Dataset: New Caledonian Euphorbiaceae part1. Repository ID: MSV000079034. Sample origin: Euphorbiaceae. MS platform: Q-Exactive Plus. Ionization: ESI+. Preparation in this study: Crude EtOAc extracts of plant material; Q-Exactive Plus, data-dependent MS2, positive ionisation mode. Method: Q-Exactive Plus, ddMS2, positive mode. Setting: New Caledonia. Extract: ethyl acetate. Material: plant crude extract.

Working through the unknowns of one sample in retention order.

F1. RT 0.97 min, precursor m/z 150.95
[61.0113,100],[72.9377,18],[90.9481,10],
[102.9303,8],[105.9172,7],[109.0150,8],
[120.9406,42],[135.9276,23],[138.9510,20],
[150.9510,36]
Reads as inorganic or metal-containing ion.

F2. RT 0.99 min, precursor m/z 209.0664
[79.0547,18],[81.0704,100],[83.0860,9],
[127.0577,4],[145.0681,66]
Not annotated.

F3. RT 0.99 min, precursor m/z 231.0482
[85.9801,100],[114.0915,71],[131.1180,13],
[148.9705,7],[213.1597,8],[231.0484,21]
No confident match or formula.

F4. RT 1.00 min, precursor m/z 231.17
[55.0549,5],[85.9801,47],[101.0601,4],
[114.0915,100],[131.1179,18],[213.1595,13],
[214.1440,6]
By mass alone: 131.1179 C6H15N2O+, 114.0915 C6H12NO+.

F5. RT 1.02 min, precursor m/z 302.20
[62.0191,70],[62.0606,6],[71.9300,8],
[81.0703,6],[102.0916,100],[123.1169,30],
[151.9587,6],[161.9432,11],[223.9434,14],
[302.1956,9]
By mass alone: 123.1169 C9H15+, 102.0916 C5H12NO+, 81.0703 C6H9+, 62.0606 C2H8NO+.

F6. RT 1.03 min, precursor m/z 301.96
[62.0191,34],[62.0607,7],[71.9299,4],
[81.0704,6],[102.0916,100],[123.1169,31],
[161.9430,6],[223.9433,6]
Reads as inorganic or metal-containing ion. A better scan would help confirm this.

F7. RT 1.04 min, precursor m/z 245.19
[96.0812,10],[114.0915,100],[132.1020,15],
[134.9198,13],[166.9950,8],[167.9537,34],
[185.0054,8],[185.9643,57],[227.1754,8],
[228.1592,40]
No confident match or formula.

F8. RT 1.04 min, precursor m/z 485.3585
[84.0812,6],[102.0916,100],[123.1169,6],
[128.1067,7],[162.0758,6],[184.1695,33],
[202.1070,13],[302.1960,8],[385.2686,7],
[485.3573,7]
By mass alone: 128.1067 C7H14NO+, 123.1169 C9H15+, 102.0916 C5H12NO+, 84.0812 C5H10N+.

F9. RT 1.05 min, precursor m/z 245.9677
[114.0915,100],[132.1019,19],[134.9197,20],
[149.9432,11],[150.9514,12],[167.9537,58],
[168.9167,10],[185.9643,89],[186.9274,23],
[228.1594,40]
Reads as inorganic or metal-containing ion. A better scan would help confirm this.

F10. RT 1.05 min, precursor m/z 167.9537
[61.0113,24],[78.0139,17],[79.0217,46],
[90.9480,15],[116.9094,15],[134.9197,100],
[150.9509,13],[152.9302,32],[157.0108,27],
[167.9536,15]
Probably not a sample metabolite as such: iron adduct ion, FeC2H8O3S+.

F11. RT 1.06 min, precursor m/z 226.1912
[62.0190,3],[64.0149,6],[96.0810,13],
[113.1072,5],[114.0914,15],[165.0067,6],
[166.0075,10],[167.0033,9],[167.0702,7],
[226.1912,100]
By mass alone: 114.0914 C6H12NO+, 113.1072 C6H13N2+, 96.0810 C6H10N+.

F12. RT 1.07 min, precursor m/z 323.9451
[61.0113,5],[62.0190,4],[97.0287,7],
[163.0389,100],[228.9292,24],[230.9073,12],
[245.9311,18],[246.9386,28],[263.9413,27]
Reads as inorganic or metal-containing ion.

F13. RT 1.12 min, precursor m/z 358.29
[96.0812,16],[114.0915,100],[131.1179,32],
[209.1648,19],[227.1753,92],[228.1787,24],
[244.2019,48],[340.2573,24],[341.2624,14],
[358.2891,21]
C18H37N4O3+; most likely C18H36N4O3 as [M+H]+. No structure assigned. What was isolated is the M+1 isotope of that ion.

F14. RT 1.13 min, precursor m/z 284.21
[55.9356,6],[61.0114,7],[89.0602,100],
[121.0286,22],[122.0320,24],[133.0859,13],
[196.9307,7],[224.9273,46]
Unassigned.

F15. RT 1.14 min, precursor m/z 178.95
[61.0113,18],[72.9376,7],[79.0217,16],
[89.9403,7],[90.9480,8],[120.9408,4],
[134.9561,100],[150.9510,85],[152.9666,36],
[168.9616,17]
Reads as inorganic or metal-containing ion.

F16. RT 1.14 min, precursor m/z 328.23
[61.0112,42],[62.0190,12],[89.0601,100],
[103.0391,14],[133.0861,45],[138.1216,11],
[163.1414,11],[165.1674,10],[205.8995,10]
By mass alone: 103.0391 C4H7O3+, 89.0601 C4H9O2+. Commonly read as 89.0601 (polyethylene glycol unit), though other structures fit.

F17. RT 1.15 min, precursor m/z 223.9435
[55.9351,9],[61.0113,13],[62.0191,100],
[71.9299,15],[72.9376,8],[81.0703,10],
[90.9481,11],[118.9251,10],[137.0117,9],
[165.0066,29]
Reads as inorganic or metal-containing ion.

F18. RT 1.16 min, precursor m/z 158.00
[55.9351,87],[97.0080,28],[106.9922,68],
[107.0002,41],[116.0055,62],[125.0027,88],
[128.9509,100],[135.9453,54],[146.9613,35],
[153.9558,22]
Probably not a sample metabolite as such: iron adduct ion, FeC3H11O2Na+.

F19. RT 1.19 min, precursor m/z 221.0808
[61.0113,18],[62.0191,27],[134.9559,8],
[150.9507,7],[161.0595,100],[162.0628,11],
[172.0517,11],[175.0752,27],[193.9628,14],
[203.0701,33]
No confident match or formula.

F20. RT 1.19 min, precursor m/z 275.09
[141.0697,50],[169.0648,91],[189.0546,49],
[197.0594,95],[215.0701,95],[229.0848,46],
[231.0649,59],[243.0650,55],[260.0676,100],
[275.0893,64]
By mass alone: 141.0697 C11H9+.

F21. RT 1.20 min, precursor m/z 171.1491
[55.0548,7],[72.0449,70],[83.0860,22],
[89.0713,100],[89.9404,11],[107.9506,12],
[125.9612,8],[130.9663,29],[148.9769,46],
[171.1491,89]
By mass alone: 89.0713 C3H9N2O+, 83.0860 C6H11+, 72.0449 C3H6NO+, 55.0548 C4H7+.

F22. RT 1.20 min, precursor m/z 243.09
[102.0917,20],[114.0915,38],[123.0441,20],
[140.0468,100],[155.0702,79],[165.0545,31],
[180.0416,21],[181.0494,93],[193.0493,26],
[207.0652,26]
By mass alone: 123.0441 C7H7O2+, 114.0915 C6H12NO+, 102.0917 C5H12NO+.

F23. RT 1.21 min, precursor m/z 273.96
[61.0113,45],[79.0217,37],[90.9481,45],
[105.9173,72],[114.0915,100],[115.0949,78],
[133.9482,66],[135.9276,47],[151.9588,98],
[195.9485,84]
Reads as inorganic or metal-containing ion.

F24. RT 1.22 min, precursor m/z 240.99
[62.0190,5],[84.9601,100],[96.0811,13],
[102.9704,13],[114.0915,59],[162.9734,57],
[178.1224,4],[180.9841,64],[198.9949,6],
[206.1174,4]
Reads as inorganic or metal-containing ion. A better scan would help confirm this.

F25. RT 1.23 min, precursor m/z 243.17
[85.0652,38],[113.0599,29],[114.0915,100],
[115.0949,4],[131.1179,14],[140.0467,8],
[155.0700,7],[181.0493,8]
By mass alone: 155.0700 C8H11O3+, 131.1179 C6H15N2O+, 114.0915 C6H12NO+, 113.0599 C6H9O2+, 85.0652 C5H9O+.

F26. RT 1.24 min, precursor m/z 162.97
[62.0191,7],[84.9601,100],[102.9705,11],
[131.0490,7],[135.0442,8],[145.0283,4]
Reads as inorganic or metal-containing ion.

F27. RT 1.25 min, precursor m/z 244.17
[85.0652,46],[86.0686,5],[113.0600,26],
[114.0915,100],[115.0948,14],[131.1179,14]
By mass alone: 114.0915 C6H12NO+, 85.0652 C5H9O+.

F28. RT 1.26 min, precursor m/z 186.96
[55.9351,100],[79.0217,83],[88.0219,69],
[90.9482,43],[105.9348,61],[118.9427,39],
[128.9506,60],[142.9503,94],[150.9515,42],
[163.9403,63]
Reads as inorganic or metal-containing ion.

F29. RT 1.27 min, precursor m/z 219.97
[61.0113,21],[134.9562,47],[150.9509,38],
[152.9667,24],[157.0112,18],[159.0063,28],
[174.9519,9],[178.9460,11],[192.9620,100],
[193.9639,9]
Reads as inorganic or metal-containing ion.

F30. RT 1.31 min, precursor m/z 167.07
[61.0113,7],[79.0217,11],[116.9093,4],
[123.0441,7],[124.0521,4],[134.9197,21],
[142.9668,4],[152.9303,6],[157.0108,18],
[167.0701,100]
By mass alone: 123.0441 C7H7O2+.
